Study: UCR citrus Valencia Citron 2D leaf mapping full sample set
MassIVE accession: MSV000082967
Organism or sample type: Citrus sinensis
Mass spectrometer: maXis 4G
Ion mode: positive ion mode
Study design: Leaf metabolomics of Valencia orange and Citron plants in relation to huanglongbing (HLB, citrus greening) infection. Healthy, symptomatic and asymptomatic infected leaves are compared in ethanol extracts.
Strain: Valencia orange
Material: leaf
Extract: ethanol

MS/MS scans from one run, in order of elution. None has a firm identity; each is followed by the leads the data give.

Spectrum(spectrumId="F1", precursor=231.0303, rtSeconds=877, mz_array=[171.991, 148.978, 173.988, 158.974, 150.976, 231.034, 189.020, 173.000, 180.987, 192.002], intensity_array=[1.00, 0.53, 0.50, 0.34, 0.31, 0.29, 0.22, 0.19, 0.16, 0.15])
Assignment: Losses from the precursor: C2H2O to 189.020. No confident formula. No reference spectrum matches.

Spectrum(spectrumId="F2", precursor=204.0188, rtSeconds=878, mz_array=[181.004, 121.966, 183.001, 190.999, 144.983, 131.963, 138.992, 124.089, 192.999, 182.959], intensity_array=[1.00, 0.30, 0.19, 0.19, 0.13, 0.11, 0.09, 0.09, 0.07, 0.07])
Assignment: Probably not a sample metabolite as such: iron adduct ion, FeC5H12N2O3+.

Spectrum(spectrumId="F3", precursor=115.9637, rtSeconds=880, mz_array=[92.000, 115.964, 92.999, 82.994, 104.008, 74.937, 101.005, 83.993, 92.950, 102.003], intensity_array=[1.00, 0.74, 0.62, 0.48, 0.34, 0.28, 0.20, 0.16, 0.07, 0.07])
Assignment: Likely inorganic or metal-containing ion. This scan alone may not settle the call.

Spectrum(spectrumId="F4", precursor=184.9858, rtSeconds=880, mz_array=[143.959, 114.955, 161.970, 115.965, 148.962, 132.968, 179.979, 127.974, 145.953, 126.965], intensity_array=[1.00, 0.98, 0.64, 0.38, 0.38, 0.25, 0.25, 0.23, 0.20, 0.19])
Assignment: Likely inorganic or metal-containing ion.

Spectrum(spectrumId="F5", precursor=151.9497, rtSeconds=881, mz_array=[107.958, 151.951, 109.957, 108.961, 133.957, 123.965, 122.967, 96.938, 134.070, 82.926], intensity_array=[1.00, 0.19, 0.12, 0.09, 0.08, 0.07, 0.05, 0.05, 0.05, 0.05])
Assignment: Likely inorganic or metal-containing ion.

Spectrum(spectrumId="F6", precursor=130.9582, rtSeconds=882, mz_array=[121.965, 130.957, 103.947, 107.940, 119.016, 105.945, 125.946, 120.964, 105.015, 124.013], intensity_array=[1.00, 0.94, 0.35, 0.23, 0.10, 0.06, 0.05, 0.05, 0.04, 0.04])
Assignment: Likely inorganic or metal-containing ion.

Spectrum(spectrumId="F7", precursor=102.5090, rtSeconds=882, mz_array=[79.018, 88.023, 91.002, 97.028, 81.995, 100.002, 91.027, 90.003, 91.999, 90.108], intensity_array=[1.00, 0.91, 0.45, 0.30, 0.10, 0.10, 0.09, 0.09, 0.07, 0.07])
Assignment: No confident formula. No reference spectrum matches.

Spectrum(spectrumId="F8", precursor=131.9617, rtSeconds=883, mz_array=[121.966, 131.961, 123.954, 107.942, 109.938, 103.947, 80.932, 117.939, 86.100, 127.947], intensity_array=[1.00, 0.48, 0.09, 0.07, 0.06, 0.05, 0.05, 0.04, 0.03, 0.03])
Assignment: Likely inorganic or metal-containing ion. This scan alone may not settle the call.

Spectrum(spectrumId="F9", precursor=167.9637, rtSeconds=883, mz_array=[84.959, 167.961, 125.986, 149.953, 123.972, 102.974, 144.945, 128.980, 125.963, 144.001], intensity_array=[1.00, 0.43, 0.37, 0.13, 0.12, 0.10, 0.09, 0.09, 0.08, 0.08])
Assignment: Likely inorganic or metal-containing ion.

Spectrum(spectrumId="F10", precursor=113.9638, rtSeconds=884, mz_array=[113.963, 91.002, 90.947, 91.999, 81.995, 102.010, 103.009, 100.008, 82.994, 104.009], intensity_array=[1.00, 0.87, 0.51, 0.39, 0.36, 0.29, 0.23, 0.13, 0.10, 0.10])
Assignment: Probably not a sample metabolite as such: iron adduct ion, FeC2H4NO+. This scan alone may not settle the call.

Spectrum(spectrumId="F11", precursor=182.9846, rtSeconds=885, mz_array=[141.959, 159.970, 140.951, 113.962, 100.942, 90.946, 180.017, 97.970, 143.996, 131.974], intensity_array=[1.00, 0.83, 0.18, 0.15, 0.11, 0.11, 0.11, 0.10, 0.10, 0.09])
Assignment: Likely inorganic or metal-containing ion.

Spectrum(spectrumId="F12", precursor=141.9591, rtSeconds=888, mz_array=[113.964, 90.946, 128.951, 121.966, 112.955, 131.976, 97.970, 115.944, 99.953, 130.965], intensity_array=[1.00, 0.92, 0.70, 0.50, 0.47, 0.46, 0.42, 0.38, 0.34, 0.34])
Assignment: Likely inorganic or metal-containing ion. This scan alone may not settle the call.

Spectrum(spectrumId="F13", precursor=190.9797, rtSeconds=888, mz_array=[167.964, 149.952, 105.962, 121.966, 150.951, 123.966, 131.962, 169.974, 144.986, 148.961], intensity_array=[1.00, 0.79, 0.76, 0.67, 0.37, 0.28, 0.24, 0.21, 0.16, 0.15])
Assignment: Likely inorganic or metal-containing ion.

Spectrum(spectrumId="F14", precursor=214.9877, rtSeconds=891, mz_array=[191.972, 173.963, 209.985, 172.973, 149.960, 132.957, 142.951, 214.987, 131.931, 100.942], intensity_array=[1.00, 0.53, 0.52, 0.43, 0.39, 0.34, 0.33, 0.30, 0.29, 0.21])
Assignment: Likely inorganic or metal-containing ion.

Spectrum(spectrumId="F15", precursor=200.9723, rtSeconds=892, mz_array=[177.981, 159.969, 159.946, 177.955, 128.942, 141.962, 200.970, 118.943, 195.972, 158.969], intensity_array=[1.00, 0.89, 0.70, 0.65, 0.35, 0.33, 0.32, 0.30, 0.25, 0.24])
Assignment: Tentative composition C9H3ClNaO2+. This scan alone may not settle the call. Some main peaks are unassigned, so the spectrum may be mixed.

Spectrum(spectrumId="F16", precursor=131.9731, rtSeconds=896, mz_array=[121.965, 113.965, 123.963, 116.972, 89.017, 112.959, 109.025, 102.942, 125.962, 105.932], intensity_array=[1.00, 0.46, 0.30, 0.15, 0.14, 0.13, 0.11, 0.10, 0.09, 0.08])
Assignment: Likely inorganic or metal-containing ion.

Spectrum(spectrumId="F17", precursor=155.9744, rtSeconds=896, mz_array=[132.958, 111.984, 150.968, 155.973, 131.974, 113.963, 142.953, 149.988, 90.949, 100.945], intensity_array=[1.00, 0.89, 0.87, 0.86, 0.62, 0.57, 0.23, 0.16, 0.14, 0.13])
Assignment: Likely inorganic or metal-containing ion.

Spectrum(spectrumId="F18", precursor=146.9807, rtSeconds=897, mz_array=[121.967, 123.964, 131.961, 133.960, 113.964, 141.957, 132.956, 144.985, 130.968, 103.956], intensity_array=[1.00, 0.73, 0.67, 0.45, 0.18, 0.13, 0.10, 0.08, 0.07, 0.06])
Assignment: Likely inorganic or metal-containing ion.

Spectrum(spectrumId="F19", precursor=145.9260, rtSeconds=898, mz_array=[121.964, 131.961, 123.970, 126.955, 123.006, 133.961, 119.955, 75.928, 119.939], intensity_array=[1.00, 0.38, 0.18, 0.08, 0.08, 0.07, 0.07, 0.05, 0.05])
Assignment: Likely inorganic or metal-containing ion.

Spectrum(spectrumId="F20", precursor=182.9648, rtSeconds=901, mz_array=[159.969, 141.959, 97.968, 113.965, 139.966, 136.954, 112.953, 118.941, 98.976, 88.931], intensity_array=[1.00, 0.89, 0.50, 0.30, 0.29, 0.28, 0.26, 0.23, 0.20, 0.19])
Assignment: No confident formula. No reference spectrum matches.
